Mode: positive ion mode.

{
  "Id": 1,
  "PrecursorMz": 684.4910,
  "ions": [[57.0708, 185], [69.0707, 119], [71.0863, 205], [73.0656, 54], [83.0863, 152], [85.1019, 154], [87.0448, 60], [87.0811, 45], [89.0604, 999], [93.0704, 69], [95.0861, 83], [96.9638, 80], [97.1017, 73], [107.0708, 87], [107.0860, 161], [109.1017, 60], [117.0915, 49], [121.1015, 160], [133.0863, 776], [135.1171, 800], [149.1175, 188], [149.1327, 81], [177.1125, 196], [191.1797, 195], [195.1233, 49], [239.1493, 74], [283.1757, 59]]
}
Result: Ion formula probably C34H70NO12+. Eluted at 365 s. CE 27.5.
Candidates for C34H66O12 [M+NH4]+, with the chance of each: CC(C)CC(C)(C#CC(C)(CC(C)C)OCCOCCOCCOCCOCCO)OCCOCCOCCOCCOCCO, p=0.35 | something else, p=0.65
Assigned peaks: m/z 57.0708 C4H9+ | m/z 69.0707 C5H9+ | m/z 71.0863 C5H11+ | m/z 73.0656 C4H9O+ | m/z 83.0863 C6H11+ | m/z 85.1019 C6H13+ | m/z 87.0448 C4H7O2+ | m/z 87.0811 C5H11O+ | m/z 89.0604 C4H9O2+ | m/z 93.0704 C7H9+ | m/z 95.0861 C7H11+ | m/z 97.1017 C7H13+ | m/z 107.0708 C4H11O3+ | m/z 107.0860 C8H11+ | m/z 109.1017 C8H13+ | m/z 117.0915 C6H13O2+ | m/z 133.0863 C6H13O3+ | m/z 177.1125 C8H17O4+ | m/z 191.1797 C14H23+ | m/z 195.1233 C8H19O5+ | m/z 239.1493 C10H23O6+ | m/z 283.1757 C12H27O7+

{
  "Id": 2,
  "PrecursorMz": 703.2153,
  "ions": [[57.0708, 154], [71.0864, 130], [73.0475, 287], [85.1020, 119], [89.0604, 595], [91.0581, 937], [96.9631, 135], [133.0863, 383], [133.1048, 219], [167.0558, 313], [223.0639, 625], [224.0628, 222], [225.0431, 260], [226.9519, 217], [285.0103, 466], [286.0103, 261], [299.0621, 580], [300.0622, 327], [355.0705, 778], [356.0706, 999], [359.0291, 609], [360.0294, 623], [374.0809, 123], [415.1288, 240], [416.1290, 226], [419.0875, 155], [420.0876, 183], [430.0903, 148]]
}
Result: Small ions: 133.0863 C6H13O3+, 89.0604 C4H9O2+, 85.1020 C6H13+, 71.0864 C5H11+. Commonly read as 133.0863 (polyethylene glycol unit), 89.0604 (polyethylene glycol unit), though other structures fit. Eluted at 365 s. CE 27.5.

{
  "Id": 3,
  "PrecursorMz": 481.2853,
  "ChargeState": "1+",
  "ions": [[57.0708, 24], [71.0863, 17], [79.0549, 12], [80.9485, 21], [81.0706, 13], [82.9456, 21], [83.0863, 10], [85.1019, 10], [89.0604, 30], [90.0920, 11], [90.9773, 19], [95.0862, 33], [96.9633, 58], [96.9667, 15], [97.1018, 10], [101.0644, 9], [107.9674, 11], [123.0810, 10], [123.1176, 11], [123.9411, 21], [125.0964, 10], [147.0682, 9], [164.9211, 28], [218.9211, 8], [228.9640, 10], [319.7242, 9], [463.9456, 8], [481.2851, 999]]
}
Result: Ion formula probably C28H43NaO3P+. This ion alone may not settle the call. Eluted at 366 s. CE 27.5.

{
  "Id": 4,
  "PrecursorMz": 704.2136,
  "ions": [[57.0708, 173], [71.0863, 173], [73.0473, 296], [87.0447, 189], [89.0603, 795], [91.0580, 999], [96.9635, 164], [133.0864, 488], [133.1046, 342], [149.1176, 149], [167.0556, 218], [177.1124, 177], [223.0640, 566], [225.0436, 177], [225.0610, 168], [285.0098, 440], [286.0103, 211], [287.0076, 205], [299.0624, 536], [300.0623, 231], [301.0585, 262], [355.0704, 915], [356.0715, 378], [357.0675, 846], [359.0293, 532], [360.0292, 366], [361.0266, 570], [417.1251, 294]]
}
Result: Small ions: 133.0864 C6H13O3+, 89.0603 C4H9O2+, 87.0447 C4H7O2+, 71.0863 C5H11+. Commonly read as 133.0864 (polyethylene glycol unit), 89.0603 (polyethylene glycol unit), though other structures fit. Eluted at 366 s. CE 27.5.

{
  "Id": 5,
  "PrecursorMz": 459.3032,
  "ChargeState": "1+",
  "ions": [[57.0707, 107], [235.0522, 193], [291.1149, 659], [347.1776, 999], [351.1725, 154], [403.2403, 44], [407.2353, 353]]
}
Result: Tentatively bis(2,4-ditert-butylphenyl) hydrogen phosphite, CC(C)(C)c1ccc(OP(O)Oc2ccc(C(C)(C)C)cc2C(C)(C)C)c(C(C)(C)C)c1 (C28H43O3P, [M+H]+). Class: Benzene and substituted derivatives. Eluted at 367 s. CE 27.5.
Candidates for C28H43O3P [M+H]+, with the chance of each: bis(2,4-ditert-butylphenyl) hydrogen phosphite, CC(C)(C)c1ccc(OP(O)Oc2ccc(C(C)(C)C)cc2C(C)(C)C)c(C(C)(C)C)c1, p=0.60 | something else, p=0.40
Assigned peaks: m/z 57.0707 C4H9+ | m/z 235.0522 C12H12O3P+ | m/z 291.1149 C16H20O3P+ (loss of C12H24) | m/z 347.1776 C20H28O3P+ (loss of C8H16) | m/z 403.2403 C24H36O3P+ (loss of C4H8)

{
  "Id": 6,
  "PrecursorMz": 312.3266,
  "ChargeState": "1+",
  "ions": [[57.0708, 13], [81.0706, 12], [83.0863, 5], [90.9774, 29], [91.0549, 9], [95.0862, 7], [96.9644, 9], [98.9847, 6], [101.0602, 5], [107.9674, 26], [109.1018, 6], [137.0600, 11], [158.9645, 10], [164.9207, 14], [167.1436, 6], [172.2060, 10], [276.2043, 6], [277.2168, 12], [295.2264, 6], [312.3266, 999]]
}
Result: Ion formula probably C20H42NO+. The call may need more than this one scan. The spectrum may be mixed. Eluted at 368 s. CE 27.5.

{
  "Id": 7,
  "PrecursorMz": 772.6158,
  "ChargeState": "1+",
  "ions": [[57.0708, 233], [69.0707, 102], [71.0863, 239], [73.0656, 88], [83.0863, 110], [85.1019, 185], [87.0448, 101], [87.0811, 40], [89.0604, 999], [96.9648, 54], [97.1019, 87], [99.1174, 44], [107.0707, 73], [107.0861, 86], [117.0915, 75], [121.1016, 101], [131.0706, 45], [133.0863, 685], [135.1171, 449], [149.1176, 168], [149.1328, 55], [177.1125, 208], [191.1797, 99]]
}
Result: [M+NH4]+ of C40H82O12; a weak lead is CCCCCCCCCCCCCCCCCCOCCOCCOCCOCCOCCOCCOCCOCCOCCOCCOCCO or something close to it. Eluted at 368 s. CE 27.5.
Candidates for C40H82O12 [M+NH4]+, with the chance of each: CCCCCCCCCCCCCCCCCCOCCOCCOCCOCCOCCOCCOCCOCCOCCOCCOCCO, p=0.41 | CCCCCCCCCCCCCCOCC(C)OCC(C)OCC(C)OCC(C)OCCOCCOCCOCCOCCOCCOCCO (in silico), p=0.04 | something else, p=0.55
Assigned peaks: m/z 57.0708 C4H9+ | m/z 69.0707 C5H9+ | m/z 71.0863 C5H11+ | m/z 73.0656 C4H9O+ | m/z 83.0863 C6H11+ | m/z 85.1019 C6H13+ | m/z 87.0448 C4H7O2+ | m/z 87.0811 C5H11O+ | m/z 89.0604 C4H9O2+ | m/z 97.1019 C7H13+ | m/z 99.1174 C7H15+ | m/z 107.0707 C4H11O3+ | m/z 107.0861 C8H11+ | m/z 117.0915 C6H13O2+ | m/z 131.0706 C6H11O3+ | m/z 133.0863 C6H13O3+ | m/z 177.1125 C8H17O4+ | m/z 191.1797 C14H23+

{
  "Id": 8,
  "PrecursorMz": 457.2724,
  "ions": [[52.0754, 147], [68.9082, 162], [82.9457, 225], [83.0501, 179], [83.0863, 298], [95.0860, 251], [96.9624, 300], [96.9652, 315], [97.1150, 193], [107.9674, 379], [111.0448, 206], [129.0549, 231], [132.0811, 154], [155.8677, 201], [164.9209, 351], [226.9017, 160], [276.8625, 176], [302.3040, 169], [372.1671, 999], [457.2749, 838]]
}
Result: Composition C26H42KO4+; not identified further. This ion alone may not settle the call. Eluted at 369 s. CE 27.5.

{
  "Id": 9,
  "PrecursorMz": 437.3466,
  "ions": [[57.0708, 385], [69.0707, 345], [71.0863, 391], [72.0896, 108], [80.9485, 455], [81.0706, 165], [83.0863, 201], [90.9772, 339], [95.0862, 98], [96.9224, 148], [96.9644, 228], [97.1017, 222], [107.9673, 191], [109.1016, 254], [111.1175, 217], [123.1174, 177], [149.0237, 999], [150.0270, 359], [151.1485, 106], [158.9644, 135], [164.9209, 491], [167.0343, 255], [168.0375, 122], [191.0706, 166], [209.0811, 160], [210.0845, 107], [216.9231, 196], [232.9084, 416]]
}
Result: [M+NH4]+ of C26H42O4; a weak lead is Diisononyl phthalate, CC(C)CCCCCCOC(=O)c1ccccc1C(=O)OCCCCCCC(C)C or something close to it. The selected precursor is its M+1 isotope peak. Eluted at 370 s. CE 27.5.

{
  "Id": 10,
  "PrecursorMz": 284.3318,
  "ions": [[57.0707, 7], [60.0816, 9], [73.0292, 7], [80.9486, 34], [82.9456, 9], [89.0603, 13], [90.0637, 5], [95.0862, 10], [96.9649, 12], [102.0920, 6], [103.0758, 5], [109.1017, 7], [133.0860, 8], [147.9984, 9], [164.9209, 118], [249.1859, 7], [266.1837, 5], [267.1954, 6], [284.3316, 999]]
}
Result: Ion formula probably C19H42N+. The call may need more than this one scan. The spectrum may be mixed. Eluted at 370 s. CE 27.5.

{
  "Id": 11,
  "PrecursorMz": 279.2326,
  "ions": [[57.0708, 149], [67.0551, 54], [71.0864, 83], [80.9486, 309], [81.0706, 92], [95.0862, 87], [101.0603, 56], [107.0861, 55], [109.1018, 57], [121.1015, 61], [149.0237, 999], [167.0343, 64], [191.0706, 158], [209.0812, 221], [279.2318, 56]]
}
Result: Composition C18H31O2+; not identified further. This ion alone may not settle the call. Much of the strong signal is not assigned to this ion. The spectrum may be mixed. Eluted at 373 s. CE 27.5.

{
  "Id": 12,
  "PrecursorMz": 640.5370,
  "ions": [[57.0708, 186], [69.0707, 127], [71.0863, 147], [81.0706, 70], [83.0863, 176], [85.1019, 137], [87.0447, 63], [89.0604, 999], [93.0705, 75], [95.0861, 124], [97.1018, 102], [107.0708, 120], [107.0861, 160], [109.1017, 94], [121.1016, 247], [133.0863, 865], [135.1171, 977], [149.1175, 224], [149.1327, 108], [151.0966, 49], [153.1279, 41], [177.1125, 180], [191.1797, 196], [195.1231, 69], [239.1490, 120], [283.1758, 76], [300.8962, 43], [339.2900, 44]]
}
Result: Likely formula C34H70O9 ([M+NH4]+, ion C34H74NO9+). The spectrum may be mixed. Eluted at 374 s. CE 27.5.
Candidates for C34H70O9 [M+NH4]+, with the chance of each: CCCCCCCCCCCCCCCCCCOCCOCCOCCOCCOCCOCCOCCOCCO, p=0.48 | something else, p=0.52
Assigned peaks: m/z 57.0708 C4H9+ | m/z 69.0707 C5H9+ | m/z 71.0863 C5H11+ | m/z 81.0706 C6H9+ | m/z 83.0863 C6H11+ | m/z 85.1019 C6H13+ | m/z 87.0447 C4H7O2+ | m/z 93.0705 C7H9+ | m/z 95.0861 C7H11+ | m/z 97.1018 C7H13+ | m/z 107.0708 C4H11O3+ | m/z 107.0861 C8H11+ | m/z 109.1017 C8H13+ | m/z 151.0966 C6H15O4+ | m/z 153.1279 C10H17O+ | m/z 191.1797 C14H23+ | m/z 195.1231 C8H19O5+ | m/z 283.1758 C12H27O7+ | m/z 339.2900 C21H39O3+

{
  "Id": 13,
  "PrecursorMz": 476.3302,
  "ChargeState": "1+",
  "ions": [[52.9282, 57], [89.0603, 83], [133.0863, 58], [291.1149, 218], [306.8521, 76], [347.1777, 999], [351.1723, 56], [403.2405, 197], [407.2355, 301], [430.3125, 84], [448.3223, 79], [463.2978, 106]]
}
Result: Tentatively bis(2,4-ditert-butylphenyl) hydrogen phosphite, CC(C)(C)c1ccc(OP(O)Oc2ccc(C(C)(C)C)cc2C(C)(C)C)c(C(C)(C)C)c1 (C28H43O3P, [M+NH4]+). Eluted at 375 s. CE 27.5.
Candidates for C28H43O3P [M+NH4]+, with the chance of each: bis(2,4-ditert-butylphenyl) hydrogen phosphite, CC(C)(C)c1ccc(OP(O)Oc2ccc(C(C)(C)C)cc2C(C)(C)C)c(C(C)(C)C)c1, p=0.55 | something else, p=0.45
Assigned peaks: m/z 291.1149 C16H20O3P+ (loss of C12H27N) | m/z 347.1777 C20H28O3P+ (loss of C8H19N) | m/z 403.2405 C24H36O3P+ (loss of C4H11N)

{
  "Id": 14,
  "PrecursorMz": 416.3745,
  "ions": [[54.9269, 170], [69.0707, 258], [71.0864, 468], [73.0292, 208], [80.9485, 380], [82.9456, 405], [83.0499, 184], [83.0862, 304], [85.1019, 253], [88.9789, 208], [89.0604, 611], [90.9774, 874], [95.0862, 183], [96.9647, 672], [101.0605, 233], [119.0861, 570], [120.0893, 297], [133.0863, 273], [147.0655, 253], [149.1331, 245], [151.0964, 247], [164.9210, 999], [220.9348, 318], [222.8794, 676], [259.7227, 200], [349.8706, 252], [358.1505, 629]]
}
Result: Ion formula probably C24H50NO4+. Much of the strong signal is not assigned to this ion. Eluted at 376 s. CE 27.5.

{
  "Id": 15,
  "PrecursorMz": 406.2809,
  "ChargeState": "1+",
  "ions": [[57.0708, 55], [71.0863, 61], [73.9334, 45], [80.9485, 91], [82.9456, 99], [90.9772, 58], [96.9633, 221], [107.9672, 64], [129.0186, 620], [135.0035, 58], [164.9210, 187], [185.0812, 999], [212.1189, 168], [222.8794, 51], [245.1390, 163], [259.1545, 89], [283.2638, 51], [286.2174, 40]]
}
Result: [M+NH4]+ of C20H36O7; a weak lead is CCCCCCOC(=O)C(O)(CC(=O)OCCCC)CC(=O)OCCCC or something close to it. Class: Carboxylic acids and derivatives. Eluted at 377 s. CE 27.5.
Candidates for C20H36O7 [M+NH4]+, with the chance of each: CCCCCCOC(=O)C(O)(CC(=O)OCCCC)CC(=O)OCCCC, p=0.41 | CCCCCCOC(=O)CC(O)(CC(=O)OCCCC)C(=O)OCCCC (in silico), p=0.07 | something else, p=0.52
Assigned peaks: m/z 57.0708 C4H9+ | m/z 71.0863 C5H11+ | m/z 129.0186 C5H5O4+ | m/z 185.0812 C9H13O4+ | m/z 245.1390 C12H21O5+ (loss of C8H19NO2) | m/z 259.1545 C13H23O5+ (loss of C7H17NO2) | m/z 283.2638 C18H35O2+ (loss of C2H5NO5) | m/z 286.2174 C19H28NO+ (loss of CH12O6)

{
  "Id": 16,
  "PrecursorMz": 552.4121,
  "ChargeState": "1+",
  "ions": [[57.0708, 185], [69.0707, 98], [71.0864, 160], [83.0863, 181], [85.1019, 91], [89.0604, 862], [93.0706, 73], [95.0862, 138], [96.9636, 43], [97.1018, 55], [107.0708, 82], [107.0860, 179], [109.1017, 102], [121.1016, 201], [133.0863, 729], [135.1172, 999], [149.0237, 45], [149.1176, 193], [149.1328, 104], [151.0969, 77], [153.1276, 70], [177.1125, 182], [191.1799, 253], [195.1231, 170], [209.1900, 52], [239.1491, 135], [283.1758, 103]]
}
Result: Ion formula probably C28H58NO9+. Eluted at 377 s. CE 27.5.
Assigned peaks: m/z 57.0708 C4H9+ | m/z 69.0707 C5H9+ | m/z 71.0864 C5H11+ | m/z 83.0863 C6H11+ | m/z 85.1019 C6H13+ | m/z 89.0604 C4H9O2+ | m/z 93.0706 C7H9+ | m/z 95.0862 C7H11+ | m/z 97.1018 C7H13+ | m/z 107.0708 C4H11O3+ | m/z 107.0860 C8H11+ | m/z 109.1017 C8H13+ | m/z 133.0863 C6H13O3+ | m/z 149.0237 C8H5O3+ | m/z 151.0969 C6H15O4+ | m/z 153.1276 C10H17O+ | m/z 177.1125 C8H17O4+ | m/z 191.1799 C14H23+ | m/z 195.1231 C8H19O5+ | m/z 209.1900 C14H25O+ | m/z 239.1491 C10H23O6+ | m/z 283.1758 C12H27O7+

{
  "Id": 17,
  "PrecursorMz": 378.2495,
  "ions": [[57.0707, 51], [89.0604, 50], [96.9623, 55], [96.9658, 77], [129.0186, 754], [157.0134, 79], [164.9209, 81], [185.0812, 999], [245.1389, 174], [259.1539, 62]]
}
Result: [M+NH4]+ of C18H32O7, probably Tributyl citrate, CCCCOC(=O)CC(O)(CC(=O)OCCCC)C(=O)OCCCC. Class: Carboxylic acids and derivatives. Eluted at 378 s. CE 27.5.
Candidates for C18H32O7 [M+NH4]+, with the chance of each: Tributyl citrate, CCCCOC(=O)CC(O)(CC(=O)OCCCC)C(=O)OCCCC, p=0.72 | tris(2-methylpropyl) 2-hydroxypropane-1,2,3-tricarboxylate, CC(C)COC(=O)CC(O)(CC(=O)OCC(C)C)C(=O)OCC(C)C, p=0.05 | dibutyl 2-(1-butylperoxyethenyl)-2-hydroxybutanedioate, C=C(OOCCCC)C(O)(CC(=O)OCCCC)C(=O)OCCCC, p=0.03 | something else, p=0.20
Assigned peaks: m/z 57.0707 C4H9+ from *CCCC | m/z 89.0604 C4H9O2+ | m/z 129.0186 C5H5O4+ | m/z 157.0134 C6H5O5+ | m/z 185.0812 C9H13O4+ (loss of C9H23NO3) | m/z 245.1389 C12H21O5+ from *C(O)(CC(=O)OCCCC)C(=O)OCCCC

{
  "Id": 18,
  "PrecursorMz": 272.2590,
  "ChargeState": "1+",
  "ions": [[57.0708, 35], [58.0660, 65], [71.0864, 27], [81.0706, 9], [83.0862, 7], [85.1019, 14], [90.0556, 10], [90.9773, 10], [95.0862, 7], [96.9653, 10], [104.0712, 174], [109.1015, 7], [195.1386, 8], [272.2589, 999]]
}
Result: [M+H]+ of C16H33NO2; a weak lead is 2-(Dodecyldimethylammonio)acetate, CCCCCCCCCCCC[N+](C)(C)CC(=O)[O-] or something close to it. Eluted at 378 s. CE 27.5.
Candidates for C16H33NO2 [M+H]+, with the chance of each: 2-(Dodecyldimethylammonio)acetate, CCCCCCCCCCCC[N+](C)(C)CC(=O)[O-], p=0.70 | something else, p=0.30
Assigned peaks: m/z 57.0708 C4H9+ | m/z 58.0660 C3H8N+ | m/z 71.0864 C5H11+ | m/z 81.0706 C6H9+ (loss of C10H25NO2) | m/z 83.0862 C6H11+ (loss of C10H23NO2) | m/z 85.1019 C6H13+ (loss of C10H21NO2) | m/z 90.0556 C3H8NO2+ (loss of C13H26) | m/z 95.0862 C7H11+ (loss of C9H23NO2) | m/z 104.0712 C4H10NO2+ (loss of C12H24) | m/z 109.1015 C8H13+ (loss of C8H21NO2) | m/z 272.2589 precursor

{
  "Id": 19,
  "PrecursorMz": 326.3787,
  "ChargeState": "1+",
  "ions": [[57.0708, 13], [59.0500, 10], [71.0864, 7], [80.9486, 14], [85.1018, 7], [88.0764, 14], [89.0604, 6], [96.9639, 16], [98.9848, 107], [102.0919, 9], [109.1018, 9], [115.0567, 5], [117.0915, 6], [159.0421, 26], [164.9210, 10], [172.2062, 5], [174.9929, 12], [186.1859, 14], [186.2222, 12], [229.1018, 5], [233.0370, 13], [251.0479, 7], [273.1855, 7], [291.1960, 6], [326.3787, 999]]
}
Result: Ion formula probably C22H48N+. Eluted at 378 s. CE 27.5.

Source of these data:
Organism or sample type: Homo sapiens
Mass spectrometer: Thermo Q Exactive Orbitrap
Preparation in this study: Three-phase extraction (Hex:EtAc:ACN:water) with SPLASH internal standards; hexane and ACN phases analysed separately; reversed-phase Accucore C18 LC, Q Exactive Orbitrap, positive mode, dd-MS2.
This injection: material: adipose tissue; clinical group: healthy; extract: hexane phase (neutral lipids); extraction phase: HEX; sample source: Abdominal WAT
Dataset: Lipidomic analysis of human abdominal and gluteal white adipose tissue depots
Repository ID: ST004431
